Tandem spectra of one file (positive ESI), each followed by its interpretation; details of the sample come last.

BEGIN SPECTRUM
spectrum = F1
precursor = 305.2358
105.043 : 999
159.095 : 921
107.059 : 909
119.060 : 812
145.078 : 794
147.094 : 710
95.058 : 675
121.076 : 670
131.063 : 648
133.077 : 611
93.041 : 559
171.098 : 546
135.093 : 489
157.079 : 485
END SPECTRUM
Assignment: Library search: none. Formula: undetermined. Observed at 4.9 min.

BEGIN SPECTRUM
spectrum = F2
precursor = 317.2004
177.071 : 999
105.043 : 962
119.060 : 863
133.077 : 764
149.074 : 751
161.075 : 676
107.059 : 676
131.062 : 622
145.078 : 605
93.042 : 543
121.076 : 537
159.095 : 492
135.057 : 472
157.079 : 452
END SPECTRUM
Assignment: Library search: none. Formula: undetermined. By mass alone: 119.060 C7H7N2+. Observed at 4.9 min.

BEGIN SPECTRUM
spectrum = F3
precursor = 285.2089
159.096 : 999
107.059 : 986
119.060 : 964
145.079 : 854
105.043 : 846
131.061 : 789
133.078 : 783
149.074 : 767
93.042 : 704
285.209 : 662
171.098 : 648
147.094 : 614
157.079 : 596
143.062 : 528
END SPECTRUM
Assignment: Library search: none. Formula: undetermined. By mass alone: 119.060 C7H7N2+. Observed at 4.9 min.

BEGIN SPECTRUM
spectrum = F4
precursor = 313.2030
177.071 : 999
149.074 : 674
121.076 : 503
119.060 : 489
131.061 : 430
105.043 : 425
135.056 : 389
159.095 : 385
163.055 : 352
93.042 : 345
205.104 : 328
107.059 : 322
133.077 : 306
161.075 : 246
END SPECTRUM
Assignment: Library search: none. Formula: undetermined. By mass alone: 119.060 C7H7N2+. Observed at 4.9 min.

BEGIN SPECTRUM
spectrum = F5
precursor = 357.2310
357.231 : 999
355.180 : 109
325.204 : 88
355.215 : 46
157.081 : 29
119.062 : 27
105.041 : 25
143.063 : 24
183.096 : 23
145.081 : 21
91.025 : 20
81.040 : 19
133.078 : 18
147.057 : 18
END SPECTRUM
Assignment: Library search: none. Formula: undetermined. Precursor loses CH4O to 325.204. Observed at 5.0 min.

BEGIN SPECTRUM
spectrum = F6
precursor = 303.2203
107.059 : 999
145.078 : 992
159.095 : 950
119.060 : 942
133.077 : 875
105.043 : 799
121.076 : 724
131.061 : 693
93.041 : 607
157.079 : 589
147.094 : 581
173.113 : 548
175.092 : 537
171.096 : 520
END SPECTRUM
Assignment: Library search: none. Formula: undetermined. Observed at 5.0 min.

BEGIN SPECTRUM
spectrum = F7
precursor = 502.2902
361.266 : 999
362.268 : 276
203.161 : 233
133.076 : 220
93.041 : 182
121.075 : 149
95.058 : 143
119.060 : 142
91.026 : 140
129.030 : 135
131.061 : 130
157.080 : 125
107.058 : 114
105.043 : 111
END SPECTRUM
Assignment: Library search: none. Formula: undetermined. Observed at 5.0 min.

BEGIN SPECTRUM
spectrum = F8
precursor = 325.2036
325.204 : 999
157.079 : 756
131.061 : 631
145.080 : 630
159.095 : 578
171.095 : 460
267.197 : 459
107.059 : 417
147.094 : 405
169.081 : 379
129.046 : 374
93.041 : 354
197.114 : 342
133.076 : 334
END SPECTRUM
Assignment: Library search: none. Formula: undetermined. Observed at 5.0 min.

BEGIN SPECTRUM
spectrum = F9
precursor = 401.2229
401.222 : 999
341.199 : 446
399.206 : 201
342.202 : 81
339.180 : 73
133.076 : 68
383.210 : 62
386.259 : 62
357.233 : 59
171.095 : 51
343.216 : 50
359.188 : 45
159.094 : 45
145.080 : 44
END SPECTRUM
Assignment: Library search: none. Ranked ion formulas (unconfirmed): C18H33N4O4S+ (score 0.22, explains 65%). Precursor loses CO2 to 357.233. Observed at 5.0 min.

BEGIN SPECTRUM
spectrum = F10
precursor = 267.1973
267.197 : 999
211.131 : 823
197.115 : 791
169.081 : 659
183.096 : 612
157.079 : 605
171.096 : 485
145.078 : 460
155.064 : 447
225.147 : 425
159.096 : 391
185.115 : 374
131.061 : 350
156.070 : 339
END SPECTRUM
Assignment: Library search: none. Formula: undetermined. Observed at 5.0 min.

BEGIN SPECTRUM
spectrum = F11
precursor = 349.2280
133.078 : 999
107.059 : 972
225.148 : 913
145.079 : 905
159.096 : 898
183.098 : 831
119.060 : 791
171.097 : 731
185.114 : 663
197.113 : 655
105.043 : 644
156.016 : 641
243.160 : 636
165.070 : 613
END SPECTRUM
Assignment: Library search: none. Formula: undetermined. By mass alone: 119.060 C7H7N2+. Observed at 5.1 min.

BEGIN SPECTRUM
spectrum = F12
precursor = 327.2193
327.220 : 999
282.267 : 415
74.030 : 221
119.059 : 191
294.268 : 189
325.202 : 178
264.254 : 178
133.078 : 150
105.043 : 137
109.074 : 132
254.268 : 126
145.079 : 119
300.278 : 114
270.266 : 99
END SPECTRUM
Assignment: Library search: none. Formula: undetermined. Observed at 5.1 min.

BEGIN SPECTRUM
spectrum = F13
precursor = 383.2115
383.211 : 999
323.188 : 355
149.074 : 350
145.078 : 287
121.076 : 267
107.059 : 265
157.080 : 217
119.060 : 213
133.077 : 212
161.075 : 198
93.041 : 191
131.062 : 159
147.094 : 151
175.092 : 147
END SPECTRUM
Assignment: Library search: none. Formula: undetermined. By mass alone: 119.060 C7H7N2+. Observed at 5.2 min.

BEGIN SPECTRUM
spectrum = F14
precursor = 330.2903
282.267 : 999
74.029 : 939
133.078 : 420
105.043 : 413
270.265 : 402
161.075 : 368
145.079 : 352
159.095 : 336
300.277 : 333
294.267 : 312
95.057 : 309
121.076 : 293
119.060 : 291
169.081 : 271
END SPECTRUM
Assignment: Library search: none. Formula: undetermined. By mass alone: 119.060 C7H7N2+. Observed at 5.2 min.

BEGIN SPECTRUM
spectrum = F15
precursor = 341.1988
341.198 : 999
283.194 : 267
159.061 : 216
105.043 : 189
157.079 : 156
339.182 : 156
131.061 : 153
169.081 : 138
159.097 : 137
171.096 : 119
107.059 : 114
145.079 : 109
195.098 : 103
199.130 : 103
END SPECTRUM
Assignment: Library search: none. Formula: undetermined. Observed at 5.2 min.

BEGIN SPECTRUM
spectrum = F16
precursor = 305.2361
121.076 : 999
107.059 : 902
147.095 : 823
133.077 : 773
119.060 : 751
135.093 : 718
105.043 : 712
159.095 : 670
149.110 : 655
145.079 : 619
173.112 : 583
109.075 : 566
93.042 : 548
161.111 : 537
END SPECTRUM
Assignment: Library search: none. Formula: undetermined. Observed at 5.2 min.

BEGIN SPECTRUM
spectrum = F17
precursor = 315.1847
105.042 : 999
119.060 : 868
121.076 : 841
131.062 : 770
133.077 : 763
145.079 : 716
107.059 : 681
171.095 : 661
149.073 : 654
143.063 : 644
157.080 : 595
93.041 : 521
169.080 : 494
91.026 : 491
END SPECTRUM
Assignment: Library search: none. Formula: undetermined. By mass alone: 119.060 C7H7N2+. Observed at 5.4 min.

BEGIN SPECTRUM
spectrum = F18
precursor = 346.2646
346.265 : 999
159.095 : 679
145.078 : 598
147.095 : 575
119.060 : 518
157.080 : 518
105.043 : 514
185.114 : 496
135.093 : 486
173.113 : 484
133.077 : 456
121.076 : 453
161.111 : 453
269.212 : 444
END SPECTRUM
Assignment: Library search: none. Formula: undetermined. By mass alone: 119.060 C7H7N2+. Observed at 5.4 min.

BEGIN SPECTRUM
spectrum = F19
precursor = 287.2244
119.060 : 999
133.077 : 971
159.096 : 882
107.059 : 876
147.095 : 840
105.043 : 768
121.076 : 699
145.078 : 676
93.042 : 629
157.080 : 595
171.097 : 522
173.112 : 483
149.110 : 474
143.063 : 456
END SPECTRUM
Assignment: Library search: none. Formula: undetermined. By mass alone: 119.060 C7H7N2+. Observed at 5.5 min.

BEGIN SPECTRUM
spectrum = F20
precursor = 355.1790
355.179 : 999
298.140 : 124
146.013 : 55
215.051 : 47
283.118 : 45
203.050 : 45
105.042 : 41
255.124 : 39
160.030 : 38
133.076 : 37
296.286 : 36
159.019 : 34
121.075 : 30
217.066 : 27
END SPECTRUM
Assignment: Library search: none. Formula: undetermined. Observed at 5.5 min.

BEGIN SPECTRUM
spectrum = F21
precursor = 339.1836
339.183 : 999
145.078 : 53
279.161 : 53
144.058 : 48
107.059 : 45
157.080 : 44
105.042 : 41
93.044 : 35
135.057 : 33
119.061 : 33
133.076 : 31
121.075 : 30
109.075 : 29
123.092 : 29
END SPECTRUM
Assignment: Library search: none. Formula: undetermined. Precursor loses C2H4O2 to 279.161. By mass alone: 119.061 C7H7N2+, 109.075 C6H9N2+. Observed at 5.5 min.

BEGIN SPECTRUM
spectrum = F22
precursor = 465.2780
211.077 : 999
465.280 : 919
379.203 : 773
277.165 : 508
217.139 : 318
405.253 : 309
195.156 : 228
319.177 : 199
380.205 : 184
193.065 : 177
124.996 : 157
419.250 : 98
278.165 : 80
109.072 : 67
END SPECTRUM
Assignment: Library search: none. Formula: undetermined. Observed at 5.5 min.

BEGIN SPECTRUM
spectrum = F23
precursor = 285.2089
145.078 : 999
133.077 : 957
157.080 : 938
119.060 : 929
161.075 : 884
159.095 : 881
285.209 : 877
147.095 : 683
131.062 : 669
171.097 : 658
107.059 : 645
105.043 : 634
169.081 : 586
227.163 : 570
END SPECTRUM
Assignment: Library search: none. Formula: undetermined. Observed at 5.5 min.

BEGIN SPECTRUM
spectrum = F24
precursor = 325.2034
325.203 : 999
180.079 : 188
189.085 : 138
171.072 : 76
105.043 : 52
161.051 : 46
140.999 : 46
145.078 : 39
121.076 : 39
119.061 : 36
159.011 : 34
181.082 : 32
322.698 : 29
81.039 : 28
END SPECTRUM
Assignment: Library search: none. Formula: undetermined. By mass alone: 119.061 C7H7N2+. Observed at 5.6 min.

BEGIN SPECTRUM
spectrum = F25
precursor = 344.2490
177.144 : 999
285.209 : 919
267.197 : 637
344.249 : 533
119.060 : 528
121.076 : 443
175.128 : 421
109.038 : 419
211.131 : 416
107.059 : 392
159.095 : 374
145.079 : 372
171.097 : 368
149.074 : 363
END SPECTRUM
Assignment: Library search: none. Formula: undetermined. By mass alone: 119.060 C7H7N2+. Observed at 5.6 min.

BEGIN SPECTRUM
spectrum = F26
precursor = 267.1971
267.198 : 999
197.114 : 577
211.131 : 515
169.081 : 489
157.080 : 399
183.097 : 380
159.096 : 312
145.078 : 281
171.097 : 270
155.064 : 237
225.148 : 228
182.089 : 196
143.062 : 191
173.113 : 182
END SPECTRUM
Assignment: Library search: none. Formula: undetermined. Observed at 5.6 min.

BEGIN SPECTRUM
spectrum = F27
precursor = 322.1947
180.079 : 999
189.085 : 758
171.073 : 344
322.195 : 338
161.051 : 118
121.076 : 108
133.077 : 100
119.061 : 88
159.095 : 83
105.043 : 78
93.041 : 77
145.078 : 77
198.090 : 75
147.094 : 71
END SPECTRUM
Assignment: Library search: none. Formula: undetermined. By mass alone: 119.061 C7H7N2+. Observed at 5.7 min.

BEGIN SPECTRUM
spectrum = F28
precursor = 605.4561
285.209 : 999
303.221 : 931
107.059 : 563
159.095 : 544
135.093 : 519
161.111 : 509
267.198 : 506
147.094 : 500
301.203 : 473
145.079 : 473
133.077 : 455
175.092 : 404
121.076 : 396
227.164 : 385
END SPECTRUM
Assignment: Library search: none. Formula: undetermined. Observed at 5.7 min.

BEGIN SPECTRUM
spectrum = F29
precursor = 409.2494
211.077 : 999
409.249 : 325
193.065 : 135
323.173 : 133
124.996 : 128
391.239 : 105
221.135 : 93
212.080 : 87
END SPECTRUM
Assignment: Best ion formula, uncertain: C25H33N2O3+. Observed at 5.7 min.

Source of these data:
Sample origin: Sarcophyton trocheliophorum
Instrument: maXis
Sample metadata: material: soft coral tissue, dried; method: C18 reverse phase, ESI positive, maXis; extract: dichloromethane-methanol (1:1); latitude and longitude as deposited: 7.08 N, 134.26 E
Dataset: Sarcophyton coral samples from Palau
Tags: coral
Repository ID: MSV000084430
